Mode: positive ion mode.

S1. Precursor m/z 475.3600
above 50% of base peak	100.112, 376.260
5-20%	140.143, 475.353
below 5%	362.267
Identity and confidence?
By mass alone: 140.143 C9H18N+, 100.112 C6H14N+. It comes off at 8.1 min.

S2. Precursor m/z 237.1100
above 50% of base peak	209.081 [C11H13O4+], 237.112 [precursor]
20-50%	116.968, 193.086 [C11H13O3+], 195.036
5-20%	119.049 [C8H7O+], 137.060 [C8H9O2+], 181.050 [C9H9O4+], 219.138, 219.174
below 5%	134.979, 149.060, 163.148, 165.055 [C9H9O3+], 165.091, 167.070, 179.143, 191.070, 219.102 [C13H15O3+]
Annotation?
C13H17O4+; most likely C13H16O4 as [M+H]+. No structure assigned. Estimated probability 0.74. It comes off at 8.4 min.

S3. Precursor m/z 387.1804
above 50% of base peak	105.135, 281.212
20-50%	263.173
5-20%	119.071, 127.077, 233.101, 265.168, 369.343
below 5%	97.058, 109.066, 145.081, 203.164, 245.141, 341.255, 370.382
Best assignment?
Tentative composition C22H27O6+. This ion alone may not settle the call. Much of the strong signal is not assigned to this ion. It comes off at 7.4 min.

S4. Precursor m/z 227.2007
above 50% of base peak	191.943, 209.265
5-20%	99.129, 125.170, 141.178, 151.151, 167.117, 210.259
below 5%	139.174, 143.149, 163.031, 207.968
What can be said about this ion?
Ion formula C14H27O2+; adduct and structure open. A better scan would help confirm this. Much of the strong signal is not assigned to this ion. It comes off at 9.0 min.

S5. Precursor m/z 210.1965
above 50% of base peak	153.139 [C9H17N2+]
20-50%	192.174
5-20%	98.097 [C6H12N+], 109.101 [C8H13+], 119.086, 126.055, 133.102, 135.081, 136.084, 136.113 [C9H14N+], 138.128 [C9H16N+], 147.116, 148.112, 149.120, 150.092, 150.128 [C10H16N+], 164.107, 166.159 [C11H20N+], 175.148, 192.149, 193.170 [C12H21N2+]
below 5%	97.102 [C7H13+], 107.085 [C8H11+], 110.097 [C7H12N+], 134.096, 168.137, 192.135
Best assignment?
C12H24N3+; most likely C12H23N3 as [M+H]+. No structure assigned. A better scan would help confirm this. Estimated probability 0.71. It comes off at 9.0 min.
Chance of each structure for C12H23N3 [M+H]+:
- 0.12 CC12CN3CC(C)(CN(C1)C3(C)C)C2N
- 0.88 none of these

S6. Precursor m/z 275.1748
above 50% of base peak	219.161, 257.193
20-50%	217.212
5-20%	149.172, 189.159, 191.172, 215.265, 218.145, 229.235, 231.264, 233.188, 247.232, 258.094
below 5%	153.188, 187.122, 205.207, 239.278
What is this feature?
Tentative composition C16H23N2O2+. This ion alone may not settle the call. It comes off at 7.8 min.

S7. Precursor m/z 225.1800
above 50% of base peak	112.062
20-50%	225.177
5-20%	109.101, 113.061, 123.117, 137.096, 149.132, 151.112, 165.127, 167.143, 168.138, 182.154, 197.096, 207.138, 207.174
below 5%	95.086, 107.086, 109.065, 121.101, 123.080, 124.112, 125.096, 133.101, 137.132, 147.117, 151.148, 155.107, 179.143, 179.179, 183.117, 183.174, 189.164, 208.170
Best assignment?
Unknown. It comes off at 7.4 min.

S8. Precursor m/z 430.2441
above 50% of base peak	216.123 [C10H18NO4+]
20-50%	430.240 [precursor]
5-20%	123.117 [C9H15+], 176.092 [C7H14NO4+]
below 5%	115.039, 159.065 [C7H11O4+], 242.139 [C12H20NO4+], 298.201, 412.260
What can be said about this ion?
[M+H]+ of C21H35NO8, probably COC(=O)CCC(=O)OCCN1C(C)(C)CC(OC(=O)CCC(=O)OC)CC1(C)C. Class: Carboxylic acids and derivatives. Estimated probability 0.76. It comes off at 8.9 min.
Chance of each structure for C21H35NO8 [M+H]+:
- 0.76 COC(=O)CCC(=O)OCCN1C(C)(C)CC(OC(=O)CCC(=O)OC)CC1(C)C
- 0.24 none of these

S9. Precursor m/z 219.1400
above 50% of base peak	219.138 [precursor]
5-20%	149.060 [C9H9O2+], 173.096 [C12H13O+], 191.107 [C12H15O2+], 201.127 [C14H17O+]
below 5%	107.086 [C8H11+], 119.086 [C9H11+], 121.028 [C7H5O2+], 121.101 [C9H13+], 123.081, 131.086, 133.101, 135.081 [C9H11O+], 135.117 [C10H15+], 145.065 [C10H9O+], 145.101 [C11H13+], 147.080 [C10H11O+], 147.117, 149.096 [C10H13O+], 149.133 [C11H17+], 159.117 [C12H15+], 161.096 [C11H13O+], 161.132 [C12H17+], 163.075 [C10H11O2+], 163.112 [C11H15O+], 163.148, 173.132, 175.112 [C12H15O+], 175.148, 177.091 [C11H13O2+], 177.127 [C12H17O+], 177.164, 191.070, 191.143 [C13H19O+], 201.091, 201.164
Annotation?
C14H19O2+; most likely C14H18O2 as [M+H]+. No structure assigned. Estimated probability 0.81. It comes off at 7.4 min.

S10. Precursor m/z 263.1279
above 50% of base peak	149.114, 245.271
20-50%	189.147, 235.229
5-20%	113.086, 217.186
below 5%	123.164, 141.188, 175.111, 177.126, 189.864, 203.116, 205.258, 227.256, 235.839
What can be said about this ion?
Ion formula C15H19O4+; adduct and structure open. A better scan would help confirm this. Much of the strong signal is not assigned to this ion. It comes off at 7.5 min.

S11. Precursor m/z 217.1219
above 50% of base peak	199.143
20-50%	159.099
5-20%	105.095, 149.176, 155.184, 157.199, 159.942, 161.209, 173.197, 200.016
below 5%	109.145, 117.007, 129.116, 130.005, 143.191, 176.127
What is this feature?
Tentative composition C14H17O2+. A better scan would help confirm this. Much of the strong signal is not assigned to this ion. It comes off at 7.8 min.

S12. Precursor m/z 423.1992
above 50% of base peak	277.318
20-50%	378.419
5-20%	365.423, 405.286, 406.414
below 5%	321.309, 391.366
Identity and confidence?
Tentative composition C20H32NaO8+. This ion alone may not settle the call. It comes off at 7.5 min.

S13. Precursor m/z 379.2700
above 50% of base peak	140.144 [C9H18N+], 362.243 [C20H32N3O3+]
20-50%	123.081 [C8H11O+], 123.117 [C9H15+], 149.060 [C9H9O2+], 278.195, 295.141, 361.266
5-20%	99.044 [C5H7O2+], 109.101 [C8H13+], 113.059 [C6H9O2+], 119.085 [C9H11+], 119.971, 121.102 [C9H13+], 137.096 [C9H13O+], 138.127 [C9H16N+], 139.112 [C9H15O+], 149.096 [C10H13O+], 151.078, 193.120, 195.137 [C12H19O2+], 223.135, 225.145, 229.946, 233.154 [C15H21O2+], 235.941, 249.184, 251.165 [C15H23O3+], 266.212 [C16H28NO2+], 304.201 [C17H26N3O2+], 306.208 [C18H28NO3+], 319.229, 321.202, 333.247, 343.229, 361.189
Which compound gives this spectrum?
Tentative composition C20H35N4O3+. Estimated probability 0.84. It comes off at 7.6 min.

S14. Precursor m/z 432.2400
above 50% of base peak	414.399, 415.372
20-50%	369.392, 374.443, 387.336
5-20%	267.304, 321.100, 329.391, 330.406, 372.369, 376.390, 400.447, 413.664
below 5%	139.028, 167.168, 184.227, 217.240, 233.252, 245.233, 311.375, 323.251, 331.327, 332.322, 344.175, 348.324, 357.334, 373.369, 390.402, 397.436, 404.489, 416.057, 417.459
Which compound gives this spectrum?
Tentative composition C21H36NO8+. What was isolated is the M+2 isotope of that ion. It comes off at 8.9 min.

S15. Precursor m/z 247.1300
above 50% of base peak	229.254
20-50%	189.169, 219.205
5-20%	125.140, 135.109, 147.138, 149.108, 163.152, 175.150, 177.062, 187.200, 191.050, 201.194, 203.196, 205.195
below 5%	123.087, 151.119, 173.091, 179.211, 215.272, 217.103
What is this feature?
Tentative composition C13H20NaO3+. This ion alone may not settle the call. Much of the strong signal is not assigned to this ion. It comes off at 7.5 min.

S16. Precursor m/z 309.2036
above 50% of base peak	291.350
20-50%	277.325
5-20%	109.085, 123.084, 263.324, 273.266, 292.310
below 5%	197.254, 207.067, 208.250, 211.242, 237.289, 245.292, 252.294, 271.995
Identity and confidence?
Tentative composition C18H29O4+. A better scan would help confirm this. Much of the strong signal is not assigned to this ion. It comes off at 7.5 min.

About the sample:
Organism or sample type: Homo sapiens
Mass spectrometer: LTQ Orbitrap Velos
This injection: material: primary human airway epithelial cells; treatment: icMERS-CoV infection; method: lipidomics LC-MS/MS positive mode, HSS T3 column, LTQ Orbitrap Velos; time: 12 h
Project: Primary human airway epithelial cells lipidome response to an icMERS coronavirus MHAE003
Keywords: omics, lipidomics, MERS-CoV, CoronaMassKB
